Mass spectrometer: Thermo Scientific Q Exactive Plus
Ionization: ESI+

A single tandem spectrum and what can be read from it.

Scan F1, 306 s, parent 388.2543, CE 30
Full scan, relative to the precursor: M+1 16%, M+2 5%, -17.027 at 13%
HIGH [> 25 %]:
70.0657 / 86.0966 / 87.0442 [C4H7O2+] / 89.0597 [C4H9O2+] / 131.0703 [C6H11O3+] / 133.0858 [C6H13O3+] / 219.1233 / 307.1754 [C14H27O7+] / 371.2272 [C16H35O9+] / 388.2537 [C16H38NO9+ precursor]
MID [5–25 %]:
68.8858 / 72.0814 / 84.0446 / 84.0811 / 87.1000 / 97.0283 [C5H5O2+] / 103.0385 [C4H7O3+] / 113.0595 [C6H9O2+] / 116.0706 / 132.1015 / 144.1019 / 175.0960 [C8H15O4+] / 177.1110 / 179.8182 / 192.0661 / 193.0692 / 198.1311 / 243.1322 / 244.1369 / 246.1335 / 333.8848 / 340.1590 / 352.1590 / 359.7943 / 370.1686 / 370.2446 [C16H36NO8+]
Call: Best ion formula, uncertain: C16H38NO9+. Estimated probability 0.77.
